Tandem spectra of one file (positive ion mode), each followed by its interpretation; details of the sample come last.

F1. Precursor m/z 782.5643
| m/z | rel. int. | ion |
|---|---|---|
| 146.982 | 100 | C2H5NaO4P+ |
| 184.073 | 85 |  |
| 467.254 | 8 | C23H41NaO6P+ |
| 575.500 | 9 |  |
| 576.495 | 10 |  |
| 577.518 | 28 |  |
| 578.521 | 13 |  |
| 597.488 | 11 | C39H65O4+ |
| 599.501 | 50 |  |
| 600.506 | 17 |  |
| 601.508 | 9 |  |
| 641.572 | 8 |  |
| 721.475 | 9 |  |
| 722.486 | 12 |  |
| 723.491 | 47 | C39H73NaO8P+ (C3H9N lost) |
| 724.486 | 28 | C38H72NNaO8P+ (C4H10 lost) |
| 780.543 | 12 |  |
| 782.566 | 56 | C42H82NNaO8P+ precursor |
Result: Probably PC 34:1, C42H82NO8P, as [M+Na]+. Estimated probability 0.84. Elutes at 11.6 min.

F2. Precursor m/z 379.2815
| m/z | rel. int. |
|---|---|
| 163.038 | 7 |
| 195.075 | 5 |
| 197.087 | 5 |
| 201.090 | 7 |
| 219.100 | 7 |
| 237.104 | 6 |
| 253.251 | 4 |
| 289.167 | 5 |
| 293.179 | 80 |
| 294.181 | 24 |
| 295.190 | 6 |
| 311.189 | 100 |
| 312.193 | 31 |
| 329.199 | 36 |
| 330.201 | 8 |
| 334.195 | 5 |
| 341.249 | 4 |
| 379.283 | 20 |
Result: Tentative composition C23H39O4+. This scan alone may not settle the call. Much of the strong signal is not assigned to this ion. Elutes at 10.8 min.

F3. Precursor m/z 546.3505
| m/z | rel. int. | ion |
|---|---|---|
| 104.106 | 35 | C5H14NO+ |
| 136.937 | 8 |  |
| 146.981 | 33 | C2H5NaO4P+ |
| 184.072 | 18 |  |
| 207.996 | 9 | C3H8NNaO6P+ |
| 216.983 | 6 |  |
| 341.303 | 26 | C21H41O3+ |
| 342.306 | 7 |  |
| 443.251 | 6 | C21H41NaO6P+ |
| 461.260 | 21 | C21H43NaO7P+ (C5H11N lost) |
| 477.227 | 15 |  |
| 478.228 | 7 |  |
| 487.277 | 100 | C23H45NaO7P+ (C3H9N lost) |
| 488.281 | 37 |  |
| 489.286 | 14 |  |
| 495.237 | 6 |  |
| 506.353 | 6 |  |
| 546.352 | 30 | C26H54NNaO7P+ precursor |
Result: Tentatively the lipid LPC 18:0 (C26H54NO7P, [M+Na]+). Estimated probability 0.51. Elutes at 9.4 min.

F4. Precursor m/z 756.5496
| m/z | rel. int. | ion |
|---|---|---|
| 146.981 | 53 |  |
| 184.073 | 100 | C5H15NO4P+ |
| 327.218 | 14 |  |
| 395.220 | 15 |  |
| 401.190 | 11 |  |
| 438.794 | 11 |  |
| 479.227 | 11 |  |
| 551.503 | 14 | C35H67O4+ |
| 552.505 | 21 |  |
| 573.492 | 23 |  |
| 574.490 | 12 | C33H69NO4P+ |
| 575.496 | 15 |  |
| 644.007 | 12 |  |
| 675.313 | 11 |  |
| 697.468 | 33 |  |
| 698.478 | 20 | C38H69NO8P+ (C4H10 lost) |
| 700.493 | 11 | C38H71NO8P+ (C4H8 lost) |
| 756.549 | 59 | C42H79NO8P+ precursor |
Result: Tentatively the lipid PC 34:3 (C42H79NO8P, [M]+). Estimated probability 0.56. Elutes at 11.5 min.

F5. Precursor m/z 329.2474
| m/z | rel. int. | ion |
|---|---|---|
| 95.086 | 30 | C7H11+ |
| 105.067 | 59 |  |
| 107.085 | 29 | C8H11+ |
| 119.084 | 41 | C9H11+ |
| 121.101 | 27 | C9H13+ |
| 129.069 | 29 | C10H9+ |
| 131.083 | 100 |  |
| 133.100 | 51 | C10H13+ |
| 135.116 | 48 | C10H15+ |
| 143.083 | 53 |  |
| 145.101 | 55 | C11H13+ |
| 147.116 | 86 | C11H15+ |
| 159.117 | 28 | C12H15+ |
| 161.133 | 32 | C12H17+ |
| 171.116 | 31 | C13H15+ |
| 173.133 | 35 | C13H17+ |
| 193.118 | 29 |  |
| 329.247 | 74 | C22H33O2+ precursor |
Result: The ion is C22H33O2+. Estimated probability 1.00. Elutes at 10.8 min.

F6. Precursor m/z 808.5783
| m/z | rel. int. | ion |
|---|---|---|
| 120.080 | 8 | C8H10N+ |
| 146.981 | 63 | C2H5NaO4P+ |
| 184.075 | 49 | C12H10NO+ |
| 465.229 | 15 |  |
| 506.363 | 6 |  |
| 524.382 | 6 |  |
| 603.534 | 29 |  |
| 604.538 | 10 |  |
| 625.513 | 51 |  |
| 626.512 | 16 |  |
| 627.440 | 6 | C35H64O7P+ |
| 627.508 | 7 |  |
| 747.474 | 7 |  |
| 749.510 | 48 | C41H75NaO8P+ (C3H9N lost) |
| 750.523 | 25 |  |
| 751.513 | 11 |  |
| 806.563 | 7 |  |
| 808.579 | 100 | C44H84NNaO8P+ precursor |
Result: Ion C44H84NNaO8P+, likely [M+Na]+ of C44H84NO8P; structure open. Estimated probability 0.74. Elutes at 11.0 min.

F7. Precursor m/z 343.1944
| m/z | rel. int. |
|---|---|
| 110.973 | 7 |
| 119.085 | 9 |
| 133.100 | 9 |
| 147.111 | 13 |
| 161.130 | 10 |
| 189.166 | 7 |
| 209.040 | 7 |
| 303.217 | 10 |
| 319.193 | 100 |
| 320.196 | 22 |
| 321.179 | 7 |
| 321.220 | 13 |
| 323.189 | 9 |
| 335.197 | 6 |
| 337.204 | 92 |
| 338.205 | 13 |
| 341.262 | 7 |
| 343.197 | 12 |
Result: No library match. Formula: undetermined. Fragments with one fitting formula: 147.111 C6H15N2O2+, 133.100 C10H13+, 119.085 C9H11+. Elutes at 11.0 min.

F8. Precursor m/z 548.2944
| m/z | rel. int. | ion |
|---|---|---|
| 104.106 | 49 | C5H14NO+ |
| 124.998 | 15 |  |
| 146.980 | 27 | C3HNO6+• |
| 184.073 | 47 |  |
| 189.992 | 14 |  |
| 195.003 | 17 | C3H9NaO6P+ |
| 207.997 | 51 | C3H8NNaO6P+ |
| 341.304 | 88 | C21H41O3+ |
| 342.308 | 31 |  |
| 381.305 | 17 |  |
| 443.256 | 25 | C23H40O6P+ |
| 459.223 | 15 |  |
| 461.262 | 100 |  |
| 462.265 | 50 |  |
| 477.225 | 16 |  |
| 487.278 | 88 | C23H45NaO7P+ (CH3NO2 lost) |
| 488.283 | 32 |  |
| 546.354 | 29 |  |
Result: Tentatively the lipid LPS 18:0 (C24H48NO9P, [M+Na]+). Estimated probability 0.61. Elutes at 9.4 min.

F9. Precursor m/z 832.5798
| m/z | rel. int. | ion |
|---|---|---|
| 146.981 | 94 | C2H5NaO4P+ |
| 184.073 | 35 |  |
| 357.115 | 13 |  |
| 412.777 | 12 |  |
| 455.233 | 13 |  |
| 506.365 | 20 |  |
| 627.536 | 13 |  |
| 629.556 | 16 |  |
| 647.506 | 14 |  |
| 649.514 | 100 |  |
| 650.524 | 20 |  |
| 651.518 | 39 |  |
| 744.178 | 13 |  |
| 773.505 | 87 | C43H75NaO8P+ (C3H9N lost) |
| 774.506 | 34 |  |
| 775.516 | 37 | C43H77NaO8P+ (C3H7N lost) |
| 832.575 | 94 | C46H84NNaO8P+ precursor |
| 832.581 | 80 | C46H84NNaO8P+ precursor |
Result: Ion C46H84NNaO8P+, likely [M+Na]+ of C46H84NO8P; structure open. Estimated probability 0.76. Elutes at 11.7 min.

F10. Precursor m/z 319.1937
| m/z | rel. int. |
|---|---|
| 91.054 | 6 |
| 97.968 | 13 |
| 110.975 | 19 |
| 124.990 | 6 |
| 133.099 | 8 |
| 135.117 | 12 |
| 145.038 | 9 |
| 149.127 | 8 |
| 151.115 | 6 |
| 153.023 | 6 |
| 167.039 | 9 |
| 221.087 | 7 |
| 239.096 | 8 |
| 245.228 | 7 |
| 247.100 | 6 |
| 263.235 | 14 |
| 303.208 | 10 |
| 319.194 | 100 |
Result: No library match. Formula: undetermined. Fragments with one fitting formula: 149.127 C6H17N2O2+, 135.117 C10H15+, 91.054 C7H7+. Commonly read as 91.054 (benzyl or tropylium), though other structures fit. Elutes at 11.0 min.

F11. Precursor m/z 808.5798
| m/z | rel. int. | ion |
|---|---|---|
| 146.980 | 100 | C2H5NaO4P+ |
| 147.985 | 6 |  |
| 184.072 | 53 |  |
| 465.243 | 11 |  |
| 478.330 | 5 | C24H49NO6P+ |
| 603.529 | 23 |  |
| 604.533 | 17 |  |
| 605.536 | 6 |  |
| 623.496 | 10 |  |
| 625.513 | 74 |  |
| 626.519 | 25 |  |
| 627.530 | 11 |  |
| 747.481 | 8 |  |
| 749.505 | 74 | C41H75NaO8P+ (C3H9N lost) |
| 750.510 | 31 |  |
| 751.516 | 9 |  |
| 806.547 | 9 |  |
| 808.578 | 95 | C44H84NNaO8P+ precursor |
Result: The ion is C44H84NNaO8P+. Estimated probability 0.95. Elutes at 11.5 min.

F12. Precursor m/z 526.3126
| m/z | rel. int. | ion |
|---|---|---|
| 98.984 | 8 | H4O4P+ |
| 106.048 | 2 |  |
| 109.100 | 2 |  |
| 124.999 | 4 | C2H6O4P+ |
| 155.009 | 14 | C3H8O5P+ |
| 173.020 | 10 | C3H10O6P+ |
| 184.073 | 67 | C5H15NO4P+ |
| 185.076 | 5 |  |
| 186.076 | 2 |  |
| 267.268 | 4 |  |
| 285.276 | 2 |  |
| 308.290 | 2 |  |
| 341.304 | 100 | C21H41O3+ |
| 342.307 | 27 |  |
| 343.311 | 4 |  |
| 354.299 | 14 | C21H40NO3+ |
| 355.302 | 5 |  |
| 421.271 | 6 | C21H42O6P+ |
Result: Tentatively the lipid LPS 18:0 (C24H48NO9P, [M+H]+). Estimated probability 0.57. Elutes at 9.3 min.

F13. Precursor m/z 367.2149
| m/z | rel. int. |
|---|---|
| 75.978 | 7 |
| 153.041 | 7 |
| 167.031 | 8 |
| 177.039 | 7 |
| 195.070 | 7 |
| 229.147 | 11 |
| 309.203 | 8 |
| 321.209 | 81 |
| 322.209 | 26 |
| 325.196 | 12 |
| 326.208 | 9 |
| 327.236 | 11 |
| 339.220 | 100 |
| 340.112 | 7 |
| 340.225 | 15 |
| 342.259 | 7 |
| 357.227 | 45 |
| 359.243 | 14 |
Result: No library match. Formula: undetermined. Mass differences fit CO to 339.220, CH2O2 to 321.209. Elutes at 11.7 min.

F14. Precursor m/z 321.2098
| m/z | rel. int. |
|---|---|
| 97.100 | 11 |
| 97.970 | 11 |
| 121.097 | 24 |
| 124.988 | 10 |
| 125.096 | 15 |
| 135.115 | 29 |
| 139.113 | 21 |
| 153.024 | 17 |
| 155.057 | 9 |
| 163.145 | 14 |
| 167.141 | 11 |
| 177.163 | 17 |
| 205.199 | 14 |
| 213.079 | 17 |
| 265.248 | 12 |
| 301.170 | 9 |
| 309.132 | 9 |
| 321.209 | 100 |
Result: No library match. Formula: undetermined. Fragments with one fitting formula: 97.100 C7H13+. Elutes at 11.6 min.

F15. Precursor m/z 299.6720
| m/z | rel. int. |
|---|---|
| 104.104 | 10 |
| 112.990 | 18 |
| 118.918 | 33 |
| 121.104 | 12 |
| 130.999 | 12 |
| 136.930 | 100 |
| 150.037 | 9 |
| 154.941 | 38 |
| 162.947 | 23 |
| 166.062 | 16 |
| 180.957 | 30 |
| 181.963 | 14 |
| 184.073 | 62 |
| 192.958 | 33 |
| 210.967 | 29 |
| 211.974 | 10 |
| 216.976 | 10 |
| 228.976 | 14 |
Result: Reads as inorganic or metal-containing ion. Estimated probability 0.80. Elutes at 9.5 min.

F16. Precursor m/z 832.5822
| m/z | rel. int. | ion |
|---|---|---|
| 146.980 | 84 | C2H5NaO4P+ |
| 184.073 | 43 |  |
| 319.196 | 40 |  |
| 333.243 | 16 | C21H33O3+ |
| 337.203 | 43 |  |
| 338.226 | 13 | C17H33NNaO4+ |
| 341.306 | 13 |  |
| 628.522 | 13 |  |
| 647.488 | 13 |  |
| 649.515 | 74 |  |
| 650.517 | 25 |  |
| 651.522 | 32 |  |
| 652.530 | 13 |  |
| 773.505 | 47 | C43H75NaO8P+ (C3H9N lost) |
| 774.505 | 28 | C42H74NNaO8P+ (C4H10 lost) |
| 775.519 | 14 | C43H77NaO8P+ (C3H7N lost) |
| 775.533 | 33 |  |
| 832.581 | 100 | C46H84NNaO8P+ precursor |
Result: Ion C46H84NNaO8P+, likely [M+Na]+ of C46H84NO8P; structure open. Class: Glycerophospholipids. Estimated probability 0.72. Elutes at 11.3 min.

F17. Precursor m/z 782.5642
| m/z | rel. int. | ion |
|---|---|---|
| 146.980 | 54 |  |
| 184.073 | 100 |  |
| 265.247 | 9 |  |
| 501.749 | 8 |  |
| 575.500 | 11 |  |
| 577.521 | 20 |  |
| 578.514 | 16 |  |
| 597.489 | 13 | C39H65O4+ |
| 598.484 | 10 |  |
| 599.504 | 55 | C39H67O4+ |
| 600.483 | 9 |  |
| 639.544 | 8 |  |
| 721.463 | 8 |  |
| 722.474 | 13 |  |
| 723.488 | 26 | C39H73NaO8P+ (C3H9N lost) |
| 724.493 | 17 |  |
| 780.555 | 17 |  |
| 782.565 | 64 | C42H82NNaO8P+ precursor |
Result: Tentative composition C42H82NNaO8P+. Estimated probability 0.80. Elutes at 11.1 min.

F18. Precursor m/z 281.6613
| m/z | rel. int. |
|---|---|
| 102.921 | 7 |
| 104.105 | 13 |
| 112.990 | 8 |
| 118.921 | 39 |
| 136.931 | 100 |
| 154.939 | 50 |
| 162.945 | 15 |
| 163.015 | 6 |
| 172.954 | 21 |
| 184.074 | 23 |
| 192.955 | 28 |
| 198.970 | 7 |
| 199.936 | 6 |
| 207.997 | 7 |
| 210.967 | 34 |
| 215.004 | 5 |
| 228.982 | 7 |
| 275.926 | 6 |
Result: Reads as inorganic or metal-containing ion. Estimated probability 0.80. Elutes at 9.5 min.

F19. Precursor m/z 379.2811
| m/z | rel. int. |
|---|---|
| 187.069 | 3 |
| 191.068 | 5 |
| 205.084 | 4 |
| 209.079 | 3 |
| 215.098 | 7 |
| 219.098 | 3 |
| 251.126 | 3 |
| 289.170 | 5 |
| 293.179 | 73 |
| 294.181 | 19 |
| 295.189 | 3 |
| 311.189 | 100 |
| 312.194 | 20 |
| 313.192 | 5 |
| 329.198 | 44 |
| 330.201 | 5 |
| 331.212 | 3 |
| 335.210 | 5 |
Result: Tentative composition C23H39O4+. This scan alone may not settle the call. Much of the strong signal is not assigned to this ion. Elutes at 10.7 min.

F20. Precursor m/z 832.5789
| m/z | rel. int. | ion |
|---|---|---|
| 146.982 | 80 |  |
| 159.113 | 15 |  |
| 184.072 | 93 |  |
| 258.114 | 16 |  |
| 342.308 | 15 |  |
| 469.276 | 20 |  |
| 489.243 | 19 |  |
| 627.541 | 18 |  |
| 648.497 | 15 |  |
| 649.509 | 100 |  |
| 650.528 | 74 |  |
| 651.545 | 39 |  |
| 652.535 | 25 |  |
| 773.507 | 77 | C43H75NaO8P+ (C3H9N lost) |
| 774.504 | 54 | C42H74NNaO8P+ (C4H10 lost) |
| 775.505 | 37 | C42H75NNaO8P+• |
| 776.500 | 18 |  |
| 832.580 | 72 | C46H84NNaO8P+ precursor |
Result: Tentative composition C46H84NNaO8P+. Class: Glycerophospholipids. Estimated probability 0.76. Elutes at 11.7 min.

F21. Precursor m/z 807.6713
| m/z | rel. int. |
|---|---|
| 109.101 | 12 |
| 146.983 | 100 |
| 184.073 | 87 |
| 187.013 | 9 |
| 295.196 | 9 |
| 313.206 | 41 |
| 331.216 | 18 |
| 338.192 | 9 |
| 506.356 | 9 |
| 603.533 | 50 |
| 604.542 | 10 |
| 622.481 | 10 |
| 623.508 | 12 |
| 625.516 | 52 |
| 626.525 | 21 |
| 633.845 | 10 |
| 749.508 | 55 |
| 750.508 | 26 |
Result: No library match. Formula: undetermined. Fragments with one fitting formula: 109.101 C8H13+. Elutes at 11.4 min.

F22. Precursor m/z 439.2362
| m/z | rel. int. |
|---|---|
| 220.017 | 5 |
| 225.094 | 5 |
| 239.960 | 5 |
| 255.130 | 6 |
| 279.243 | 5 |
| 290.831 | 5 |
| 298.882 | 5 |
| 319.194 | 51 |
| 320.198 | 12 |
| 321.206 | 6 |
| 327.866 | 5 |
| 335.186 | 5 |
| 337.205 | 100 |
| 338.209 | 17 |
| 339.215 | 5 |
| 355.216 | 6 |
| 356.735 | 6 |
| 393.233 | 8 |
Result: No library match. Ranked ion formulas (unconfirmed): C21H35N4O4S+ (78% of fragment height). Elutes at 10.2 min.

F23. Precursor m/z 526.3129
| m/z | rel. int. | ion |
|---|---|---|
| 98.983 | 6 | H4O4P+ |
| 106.049 | 2 |  |
| 109.101 | 3 |  |
| 125.000 | 2 |  |
| 155.010 | 17 | C3H8O5P+ |
| 173.019 | 9 | C3H10O6P+ |
| 184.072 | 39 | C5H15NO4P+ |
| 185.077 | 3 |  |
| 260.053 | 2 |  |
| 267.268 | 4 | C18H35O+ |
| 308.298 | 2 |  |
| 341.304 | 100 | C21H41O3+ |
| 342.308 | 22 |  |
| 343.310 | 3 |  |
| 354.298 | 13 | C21H40NO3+ |
| 355.304 | 4 |  |
| 421.269 | 5 | C21H42O6P+ |
Result: Tentatively the lipid LPS 18:0 (C24H48NO9P, [M+H]+). Estimated probability 0.57. Elutes at 9.3 min.

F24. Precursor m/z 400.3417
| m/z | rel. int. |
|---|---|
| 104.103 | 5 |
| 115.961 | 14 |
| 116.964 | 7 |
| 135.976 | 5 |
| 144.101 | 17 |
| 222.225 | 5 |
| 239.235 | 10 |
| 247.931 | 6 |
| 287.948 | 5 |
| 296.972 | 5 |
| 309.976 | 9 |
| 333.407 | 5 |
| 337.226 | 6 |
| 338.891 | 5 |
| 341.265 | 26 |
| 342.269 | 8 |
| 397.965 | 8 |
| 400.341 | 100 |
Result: The ion is C23H46NO4+. Elutes at 9.2 min.

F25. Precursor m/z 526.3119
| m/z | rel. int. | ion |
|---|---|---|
| 98.983 | 2 |  |
| 109.103 | 3 |  |
| 124.999 | 7 | C2H6O4P+ |
| 137.131 | 2 |  |
| 155.009 | 3 |  |
| 173.021 | 4 |  |
| 184.073 | 100 | C5H15NO4P+ |
| 185.075 | 7 |  |
| 186.079 | 2 |  |
| 267.266 | 3 |  |
| 268.270 | 2 |  |
| 285.277 | 2 |  |
| 339.289 | 4 |  |
| 340.286 | 3 |  |
| 341.303 | 59 | C21H41O3+ |
| 342.307 | 13 |  |
| 354.300 | 6 | C21H40NO3+ |
Result: Tentatively the lipid LPS 18:0 (C24H48NO9P, [M+H]+). Estimated probability 0.56. Elutes at 9.3 min.

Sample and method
Sample origin: Mus musculus
Mass spectrometer: maXis
Preparation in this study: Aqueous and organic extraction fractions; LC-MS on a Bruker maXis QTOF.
This injection: extract: aqueous
Title: Mouse dataset
Keywords: Mouse
